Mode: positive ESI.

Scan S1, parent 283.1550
strong (>30%): 238.098 [C14H12N3O+] 283.155 [C16H19N4O+ precursor]
medium (5-30%): 72.045 [C3H6NO+] 89.071 [C3H9N2O+] 190.098 [C10H12N3O+] 195.091 [C13H11N2+] 265.143
weak (<5%): 84.960 89.060 145.040 [C8H5N2O+] 147.092 247.133 265.106 265.191
Annotation: Ion C16H19N4O+, likely [M+H]+ of C16H18N4O; structure open. Likely class: Benzene and substituted derivatives. (p = 0.88). It comes off at 3.9 min.
Structure candidates for C16H18N4O [M+H]+, most likely first: CN(C)C(=O)NC(=Nc1ccccc1)Nc1ccccc1 (in silico) (0.19) | other (0.81)

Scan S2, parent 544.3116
strong (>30%): 382.258 [C21H36NO5+] 544.311 [C27H46NO10+ precursor]
medium (5-30%): 290.211
weak (<5%): 61.029 73.029 85.029 91.039 97.029 217.749 308.223 364.248 452.264
Annotation: Ion formula probably C27H46NO10+. (p = 0.68). It comes off at 4.3 min.

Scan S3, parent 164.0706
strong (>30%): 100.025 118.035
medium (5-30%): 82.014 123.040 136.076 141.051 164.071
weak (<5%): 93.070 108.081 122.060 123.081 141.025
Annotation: The ion is C9H10NO2+. This scan alone may not settle the call. Some main peaks are unassigned, so the spectrum may be mixed. It comes off at 4.4 min.

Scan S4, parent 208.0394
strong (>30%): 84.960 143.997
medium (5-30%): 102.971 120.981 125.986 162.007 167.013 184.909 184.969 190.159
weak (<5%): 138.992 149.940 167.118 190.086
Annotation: Likely calcium adduct ion: CaC7H10N3O2+. (p = 0.80). It comes off at 4.1 min.

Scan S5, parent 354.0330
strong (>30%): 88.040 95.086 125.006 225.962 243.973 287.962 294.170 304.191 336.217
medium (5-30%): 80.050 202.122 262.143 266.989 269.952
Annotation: Reads as inorganic or metal-containing ion. This scan alone may not settle the call. (p = 0.78). It comes off at 4.1 min.

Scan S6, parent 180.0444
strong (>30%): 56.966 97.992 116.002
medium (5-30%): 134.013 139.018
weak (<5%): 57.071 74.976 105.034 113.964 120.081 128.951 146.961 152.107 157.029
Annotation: Likely calcium adduct ion: CaC6H10N3O+. (p = 0.94). It comes off at 3.6 min.

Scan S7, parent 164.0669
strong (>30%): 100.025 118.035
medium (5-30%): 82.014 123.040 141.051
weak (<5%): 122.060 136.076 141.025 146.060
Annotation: Likely magnesium adduct ion: MgC6H10N3O+. (p = 0.56). It comes off at 4.2 min.

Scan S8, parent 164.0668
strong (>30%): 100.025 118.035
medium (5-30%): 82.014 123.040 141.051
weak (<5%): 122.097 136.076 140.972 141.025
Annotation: Likely magnesium adduct ion: MgC6H10N3O+. (p = 0.56). It comes off at 3.8 min.

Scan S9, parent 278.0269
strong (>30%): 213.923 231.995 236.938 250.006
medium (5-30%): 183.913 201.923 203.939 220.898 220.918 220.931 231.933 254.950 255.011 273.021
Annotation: Reads as inorganic or metal-containing ion. (p = 0.80). It comes off at 4.0 min.

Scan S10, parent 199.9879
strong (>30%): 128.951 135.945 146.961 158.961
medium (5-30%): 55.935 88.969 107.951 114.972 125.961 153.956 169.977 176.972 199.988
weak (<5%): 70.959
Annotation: Reads as inorganic or metal-containing ion. (p = 0.80). It comes off at 4.2 min.

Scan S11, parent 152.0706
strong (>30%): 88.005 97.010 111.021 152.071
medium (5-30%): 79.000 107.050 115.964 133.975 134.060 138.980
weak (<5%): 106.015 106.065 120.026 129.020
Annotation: The ion is C8H10NO2+. Some main peaks are unassigned, so the spectrum may be mixed. It comes off at 4.3 min.

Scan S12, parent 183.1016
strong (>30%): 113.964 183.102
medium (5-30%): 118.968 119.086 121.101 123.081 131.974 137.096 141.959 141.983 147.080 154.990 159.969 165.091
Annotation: The ion is C10H15O3+. This scan alone may not settle the call. It comes off at 3.7 min.

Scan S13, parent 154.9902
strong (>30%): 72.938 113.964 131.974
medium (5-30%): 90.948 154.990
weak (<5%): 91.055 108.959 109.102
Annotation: Reads as inorganic or metal-containing ion. (p = 0.80). It comes off at 3.8 min.

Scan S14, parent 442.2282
strong (>30%): 227.128 [C12H19O4+] 245.138 [C12H21O5+]
medium (5-30%): 125.096 [C8H13O+] 189.112 [C9H17O4+] 218.176 [C11H24NO3+]
weak (<5%): 83.086 97.102 [C7H13+] 107.086 171.102 208.100 218.163 263.149 [C12H23O6+] 301.684 301.700
Annotation: A weak lead: MGMG 9:1;O2, C18H32O11, [M+NH4]+. (p = 0.78). It comes off at 4.1 min.

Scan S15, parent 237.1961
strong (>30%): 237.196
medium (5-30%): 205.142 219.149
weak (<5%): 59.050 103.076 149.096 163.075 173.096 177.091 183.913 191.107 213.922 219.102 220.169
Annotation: The ion is C14H25N2O+. Another ion of the same compound would help confirm this. It comes off at 3.7 min.

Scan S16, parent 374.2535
strong (>30%): 88.076 [C4H10NO+] 174.113 [C8H16NO3+] 374.254 [C19H36NO6+ precursor]
medium (5-30%): 112.076 [C6H10NO+] 156.102 [C8H14NO2+] 220.908 220.926 220.941 220.952 220.962 284.185 301.695 302.196 [C15H28NO5+] 356.242
Annotation: Ion formula probably C19H36NO6+. (p = 0.64). It comes off at 3.5 min.

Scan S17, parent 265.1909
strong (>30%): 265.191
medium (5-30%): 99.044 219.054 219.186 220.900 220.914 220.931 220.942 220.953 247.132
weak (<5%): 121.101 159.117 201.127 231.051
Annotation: Ion formula probably C15H25N2O2+. Another ion of the same compound would help confirm this. It comes off at 3.7 min.

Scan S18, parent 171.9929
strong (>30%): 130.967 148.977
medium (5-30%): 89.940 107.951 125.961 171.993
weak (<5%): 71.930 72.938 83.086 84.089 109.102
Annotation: Reads as inorganic or metal-containing ion. (p = 0.80). It comes off at 4.2 min.

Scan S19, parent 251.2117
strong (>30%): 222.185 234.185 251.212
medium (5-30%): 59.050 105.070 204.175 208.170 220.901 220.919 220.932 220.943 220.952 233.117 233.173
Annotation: Mass differences fit NH3 to 234.185. Ranked ion formulas (unconfirmed): C15H27N2O+ (40% of fragment height). Top candidate: [M+H]+ of C15H26N2O. Assuming C15H27N2O+: peaks explained: 234.185 C15H24NO+, 222.185 C14H24NO+, 208.170 C13H22NO+, 204.175 C14H22N+, 105.070 C8H9+, 59.050 C3H7O+. It comes off at 3.7 min.

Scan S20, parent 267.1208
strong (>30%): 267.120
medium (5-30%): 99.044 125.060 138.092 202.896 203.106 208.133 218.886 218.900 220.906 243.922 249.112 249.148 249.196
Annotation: Mass differences fit CH2O2 + H2O to 203.106. Fragments with one fitting formula: 138.092 C8H12NO+, 125.060 C7H9O2+, 99.044 C5H7O2+. It comes off at 4.1 min.

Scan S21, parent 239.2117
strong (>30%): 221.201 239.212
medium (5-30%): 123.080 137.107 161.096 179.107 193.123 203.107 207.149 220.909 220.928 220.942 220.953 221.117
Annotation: The ion is C14H27N2O+. This scan alone may not settle the call. It comes off at 4.3 min.

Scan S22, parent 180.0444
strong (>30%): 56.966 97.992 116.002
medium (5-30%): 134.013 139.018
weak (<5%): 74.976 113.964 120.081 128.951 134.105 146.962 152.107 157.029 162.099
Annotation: Likely calcium adduct ion: CaC6H10N3O+. (p = 0.94). It comes off at 4.4 min.

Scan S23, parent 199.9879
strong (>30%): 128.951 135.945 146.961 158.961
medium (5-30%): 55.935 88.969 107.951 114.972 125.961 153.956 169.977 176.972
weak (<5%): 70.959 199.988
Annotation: Reads as inorganic or metal-containing ion. (p = 0.80). It comes off at 3.5 min.

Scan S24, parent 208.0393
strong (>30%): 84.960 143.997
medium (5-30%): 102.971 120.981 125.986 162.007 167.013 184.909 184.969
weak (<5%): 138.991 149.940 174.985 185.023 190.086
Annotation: Likely calcium adduct ion: CaC7H10N3O2+. (p = 0.80). It comes off at 3.7 min.

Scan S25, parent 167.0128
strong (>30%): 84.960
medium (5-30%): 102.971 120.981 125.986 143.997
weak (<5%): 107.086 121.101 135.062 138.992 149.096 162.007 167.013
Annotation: Reads as inorganic or metal-containing ion. (p = 0.80). It comes off at 3.6 min.

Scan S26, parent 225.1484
strong (>30%): 99.045 [C5H7O2+] 121.101 [C9H13+] 123.081 [C8H11O+] 160.987 161.132 [C12H17+] 167.107 [C10H15O2+] 179.143 [C12H19O+] 183.138 [C11H19O2+] 189.128 [C13H17O+] 207.138 [C13H19O2+] 215.955 225.149 [C13H21O3+ precursor]
medium (5-30%): 207.186 215.942
Annotation: The ion is C13H21O3+. (p = 0.99). It comes off at 4.2 min.

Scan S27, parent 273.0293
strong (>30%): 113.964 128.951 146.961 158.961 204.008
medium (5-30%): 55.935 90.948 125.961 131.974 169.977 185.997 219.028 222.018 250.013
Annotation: Reads as inorganic or metal-containing ion. (p = 0.80). It comes off at 3.9 min.

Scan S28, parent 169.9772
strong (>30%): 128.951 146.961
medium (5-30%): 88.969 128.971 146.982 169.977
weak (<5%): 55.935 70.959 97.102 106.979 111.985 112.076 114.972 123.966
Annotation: Reads as inorganic or metal-containing ion. (p = 0.80). It comes off at 3.9 min.

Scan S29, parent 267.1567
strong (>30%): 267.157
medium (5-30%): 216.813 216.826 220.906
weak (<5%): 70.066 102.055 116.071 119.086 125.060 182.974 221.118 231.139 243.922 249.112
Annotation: Fragments with one fitting formula: 116.071 C5H10NO2+, 102.055 C4H8NO2+. It comes off at 3.8 min.

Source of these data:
Source given for the study: Synechococcus and Environmental
Mass spectrometer: Q-Exactive HF
Preparation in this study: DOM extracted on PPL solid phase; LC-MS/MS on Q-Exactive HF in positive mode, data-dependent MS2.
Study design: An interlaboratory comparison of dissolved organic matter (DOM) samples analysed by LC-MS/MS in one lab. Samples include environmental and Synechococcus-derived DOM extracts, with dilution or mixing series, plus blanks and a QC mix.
Method: Q-Exactive HF, positive mode, MS2
Study: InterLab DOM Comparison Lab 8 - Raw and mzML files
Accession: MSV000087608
